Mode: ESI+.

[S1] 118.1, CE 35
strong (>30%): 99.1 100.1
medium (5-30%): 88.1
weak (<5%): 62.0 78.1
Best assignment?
Best ion formula, uncertain: C5H12NO2+. This scan alone may not settle the call. Elutes at 433 s.

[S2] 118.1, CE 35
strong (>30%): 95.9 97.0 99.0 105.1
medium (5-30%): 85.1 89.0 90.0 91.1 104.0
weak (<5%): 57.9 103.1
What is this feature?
Best ion formula, uncertain: C5H12NO2+. This scan alone may not settle the call. Elutes at 436 s.

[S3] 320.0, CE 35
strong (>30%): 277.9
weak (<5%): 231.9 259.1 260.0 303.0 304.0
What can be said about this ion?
Likely inorganic or metal-containing ion. (p = 0.65). Elutes at 436 s.

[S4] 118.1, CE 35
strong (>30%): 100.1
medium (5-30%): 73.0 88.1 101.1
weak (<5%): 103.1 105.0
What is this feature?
Best ion formula, uncertain: C5H12NO2+. Elutes at 439 s.

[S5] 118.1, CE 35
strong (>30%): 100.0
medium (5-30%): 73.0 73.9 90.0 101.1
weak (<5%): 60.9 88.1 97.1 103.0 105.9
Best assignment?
Best ion formula, uncertain: C5H12NO2+. Elutes at 441 s.

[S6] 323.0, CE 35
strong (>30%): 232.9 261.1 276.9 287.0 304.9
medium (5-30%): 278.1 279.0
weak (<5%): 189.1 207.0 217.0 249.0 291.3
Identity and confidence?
Likely inorganic or metal-containing ion. This scan alone may not settle the call. (p = 0.78). Elutes at 442 s.

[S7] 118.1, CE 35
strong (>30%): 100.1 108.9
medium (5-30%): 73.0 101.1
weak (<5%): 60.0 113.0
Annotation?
Best ion formula, uncertain: C5H12NO2+. Elutes at 444 s.

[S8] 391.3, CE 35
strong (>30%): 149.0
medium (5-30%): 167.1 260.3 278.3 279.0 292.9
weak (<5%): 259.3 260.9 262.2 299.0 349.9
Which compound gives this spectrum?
Likely siloxane background ion. This scan alone may not settle the call. (p = 0.93). Elutes at 445 s.

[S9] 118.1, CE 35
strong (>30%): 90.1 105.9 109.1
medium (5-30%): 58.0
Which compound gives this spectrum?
Best ion formula, uncertain: C5H12NO2+. This scan alone may not settle the call. Elutes at 448 s.

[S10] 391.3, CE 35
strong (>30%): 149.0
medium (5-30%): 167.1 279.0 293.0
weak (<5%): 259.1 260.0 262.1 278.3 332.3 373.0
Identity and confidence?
Likely siloxane background ion. This scan alone may not settle the call. (p = 0.93). Elutes at 452 s.

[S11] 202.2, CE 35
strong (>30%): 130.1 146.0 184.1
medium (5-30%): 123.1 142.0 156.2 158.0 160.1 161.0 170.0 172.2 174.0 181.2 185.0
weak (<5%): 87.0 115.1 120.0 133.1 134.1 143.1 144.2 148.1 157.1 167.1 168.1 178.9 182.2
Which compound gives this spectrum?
Best ion formula, uncertain: C11H24NO2+. Elutes at 452 s.

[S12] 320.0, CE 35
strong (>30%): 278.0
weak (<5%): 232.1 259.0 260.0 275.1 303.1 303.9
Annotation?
Likely inorganic or metal-containing ion. (p = 0.65). Elutes at 453 s.

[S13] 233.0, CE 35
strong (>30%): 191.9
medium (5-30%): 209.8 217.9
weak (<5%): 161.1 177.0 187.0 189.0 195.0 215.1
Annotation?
Likely inorganic or metal-containing ion. (p = 0.65). Elutes at 458 s.

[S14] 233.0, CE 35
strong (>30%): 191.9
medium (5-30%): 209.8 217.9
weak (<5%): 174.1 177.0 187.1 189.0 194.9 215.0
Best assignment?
Likely inorganic or metal-containing ion. (p = 0.65). Elutes at 460 s.

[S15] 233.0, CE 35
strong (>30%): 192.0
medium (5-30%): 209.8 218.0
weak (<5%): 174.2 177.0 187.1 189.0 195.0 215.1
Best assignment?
Likely inorganic or metal-containing ion. This scan alone may not settle the call. (p = 0.78). Elutes at 463 s.

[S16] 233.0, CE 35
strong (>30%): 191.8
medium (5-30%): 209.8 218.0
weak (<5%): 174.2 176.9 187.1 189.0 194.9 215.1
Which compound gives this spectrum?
Likely inorganic or metal-containing ion. (p = 0.80). Elutes at 465 s.

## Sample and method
Listed for the study as a whole: Physcomitrium patens, blank sample
Acquired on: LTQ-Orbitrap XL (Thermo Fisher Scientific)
This injection: tissue: gametophore; treatment: control; strain: Gransden; organism: Physcomitrium patens
Dataset: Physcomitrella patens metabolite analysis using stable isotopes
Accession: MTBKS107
